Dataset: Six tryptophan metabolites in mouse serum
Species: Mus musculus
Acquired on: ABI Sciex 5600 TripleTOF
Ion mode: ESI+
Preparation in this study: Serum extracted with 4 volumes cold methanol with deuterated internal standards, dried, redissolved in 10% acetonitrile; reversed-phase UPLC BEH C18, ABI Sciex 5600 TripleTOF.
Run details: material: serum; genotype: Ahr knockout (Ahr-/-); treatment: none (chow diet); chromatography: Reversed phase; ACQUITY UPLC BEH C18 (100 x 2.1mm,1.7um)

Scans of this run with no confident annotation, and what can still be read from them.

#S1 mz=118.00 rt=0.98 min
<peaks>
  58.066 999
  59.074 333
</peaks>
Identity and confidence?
Reads as inorganic or metal-containing ion. A better scan would help confirm this. (p = 0.78)

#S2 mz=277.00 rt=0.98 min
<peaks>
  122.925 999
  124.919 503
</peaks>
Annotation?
Reads as inorganic or metal-containing ion. A better scan would help confirm this. (p = 0.78)

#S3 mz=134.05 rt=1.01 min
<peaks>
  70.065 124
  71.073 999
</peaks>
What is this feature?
Reads as inorganic or metal-containing ion. A better scan would help confirm this. (p = 0.78)

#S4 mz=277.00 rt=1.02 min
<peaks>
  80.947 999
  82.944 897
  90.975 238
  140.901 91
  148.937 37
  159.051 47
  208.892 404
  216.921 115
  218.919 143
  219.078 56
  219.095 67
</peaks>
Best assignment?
Reads as inorganic or metal-containing ion. (p = 0.80)

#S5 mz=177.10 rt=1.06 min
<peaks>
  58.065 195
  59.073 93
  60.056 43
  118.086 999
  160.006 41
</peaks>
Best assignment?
Reads as inorganic or metal-containing ion. A better scan would help confirm this. (p = 0.78)

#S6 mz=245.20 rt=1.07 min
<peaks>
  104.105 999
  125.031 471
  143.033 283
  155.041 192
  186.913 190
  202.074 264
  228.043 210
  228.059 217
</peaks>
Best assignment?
Reads as inorganic or metal-containing ion. A better scan would help confirm this. (p = 0.78)

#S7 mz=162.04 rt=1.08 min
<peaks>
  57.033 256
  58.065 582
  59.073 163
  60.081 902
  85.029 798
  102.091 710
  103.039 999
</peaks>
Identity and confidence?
Fragments with one fitting formula: 103.039 C4H7O3+, 85.029 C4H5O2+, 58.065 C3H8N+, 57.033 C3H5O+.

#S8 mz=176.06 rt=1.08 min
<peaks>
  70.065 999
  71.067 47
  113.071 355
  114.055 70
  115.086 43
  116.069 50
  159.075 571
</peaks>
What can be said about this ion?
Reads as inorganic or metal-containing ion. A better scan would help confirm this. (p = 0.78)

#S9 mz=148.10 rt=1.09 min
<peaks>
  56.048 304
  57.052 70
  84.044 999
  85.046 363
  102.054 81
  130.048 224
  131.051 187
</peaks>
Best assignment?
Reads as inorganic or metal-containing ion. A better scan would help confirm this. (p = 0.78)

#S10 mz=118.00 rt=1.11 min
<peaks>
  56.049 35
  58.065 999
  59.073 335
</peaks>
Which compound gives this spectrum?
Reads as inorganic or metal-containing ion. A better scan would help confirm this. (p = 0.78)

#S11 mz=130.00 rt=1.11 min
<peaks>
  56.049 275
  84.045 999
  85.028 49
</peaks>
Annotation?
Reads as inorganic or metal-containing ion. A better scan would help confirm this. (p = 0.78)

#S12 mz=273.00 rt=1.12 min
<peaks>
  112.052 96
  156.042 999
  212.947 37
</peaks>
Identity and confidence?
Reads as inorganic or metal-containing ion. A better scan would help confirm this. (p = 0.78)

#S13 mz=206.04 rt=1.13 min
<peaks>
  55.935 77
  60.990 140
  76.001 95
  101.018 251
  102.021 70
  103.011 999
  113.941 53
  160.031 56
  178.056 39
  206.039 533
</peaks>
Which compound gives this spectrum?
Reads as inorganic or metal-containing ion. A better scan would help confirm this. (p = 0.78)

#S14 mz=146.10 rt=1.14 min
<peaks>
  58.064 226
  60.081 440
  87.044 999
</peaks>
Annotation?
Reads as inorganic or metal-containing ion. A better scan would help confirm this. (p = 0.78)

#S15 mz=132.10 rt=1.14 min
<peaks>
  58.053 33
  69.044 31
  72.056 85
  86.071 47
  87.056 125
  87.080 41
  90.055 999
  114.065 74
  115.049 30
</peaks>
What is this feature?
Fragments with one fitting formula: 90.055 C3H8NO2+, 72.056 C2H6N3+. The spectrum may be mixed.

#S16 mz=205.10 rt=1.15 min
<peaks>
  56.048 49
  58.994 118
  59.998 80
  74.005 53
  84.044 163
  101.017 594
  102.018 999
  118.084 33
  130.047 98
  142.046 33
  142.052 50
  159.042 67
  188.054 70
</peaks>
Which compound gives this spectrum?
Reads as inorganic or metal-containing ion. A better scan would help confirm this. (p = 0.78)

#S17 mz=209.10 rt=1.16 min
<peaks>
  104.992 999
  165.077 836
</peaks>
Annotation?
Reads as inorganic or metal-containing ion. A better scan would help confirm this. (p = 0.78)

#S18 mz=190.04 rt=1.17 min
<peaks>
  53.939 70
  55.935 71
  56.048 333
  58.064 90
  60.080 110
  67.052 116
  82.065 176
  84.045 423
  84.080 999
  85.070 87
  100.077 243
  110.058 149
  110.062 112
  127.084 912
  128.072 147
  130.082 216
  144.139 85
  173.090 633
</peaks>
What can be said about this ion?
Reads as inorganic or metal-containing ion. A better scan would help confirm this. (p = 0.78)

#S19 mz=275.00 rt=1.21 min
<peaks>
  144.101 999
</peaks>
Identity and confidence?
Reads as inorganic or metal-containing ion. A better scan would help confirm this. (p = 0.78)

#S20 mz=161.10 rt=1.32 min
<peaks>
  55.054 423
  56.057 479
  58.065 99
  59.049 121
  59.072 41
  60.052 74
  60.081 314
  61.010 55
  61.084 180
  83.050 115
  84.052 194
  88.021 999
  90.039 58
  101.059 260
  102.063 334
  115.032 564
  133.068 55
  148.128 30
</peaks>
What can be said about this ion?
Reads as inorganic or metal-containing ion. A better scan would help confirm this. (p = 0.78)

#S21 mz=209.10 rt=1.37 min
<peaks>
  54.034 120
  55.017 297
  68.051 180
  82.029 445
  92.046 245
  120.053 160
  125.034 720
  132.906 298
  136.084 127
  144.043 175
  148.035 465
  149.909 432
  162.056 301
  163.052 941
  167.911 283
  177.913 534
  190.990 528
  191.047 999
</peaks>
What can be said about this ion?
Reads as inorganic or metal-containing ion. A better scan would help confirm this. (p = 0.78)

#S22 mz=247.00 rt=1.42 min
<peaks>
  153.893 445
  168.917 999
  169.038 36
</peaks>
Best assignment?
Reads as inorganic or metal-containing ion. (p = 0.80)

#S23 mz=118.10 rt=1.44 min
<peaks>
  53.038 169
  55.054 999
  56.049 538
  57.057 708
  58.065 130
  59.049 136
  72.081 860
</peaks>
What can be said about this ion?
Fragments with one fitting formula: 59.049 C3H7O+.

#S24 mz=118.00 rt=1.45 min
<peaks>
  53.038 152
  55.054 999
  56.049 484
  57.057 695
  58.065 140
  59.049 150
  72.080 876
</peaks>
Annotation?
Reads as inorganic or metal-containing ion. A better scan would help confirm this. (p = 0.78)

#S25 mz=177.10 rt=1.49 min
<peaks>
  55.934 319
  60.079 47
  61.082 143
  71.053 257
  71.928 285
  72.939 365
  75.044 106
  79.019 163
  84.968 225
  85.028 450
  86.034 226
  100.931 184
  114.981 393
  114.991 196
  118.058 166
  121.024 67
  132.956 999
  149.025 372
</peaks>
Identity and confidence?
Reads as inorganic or metal-containing ion. A better scan would help confirm this. (p = 0.78)
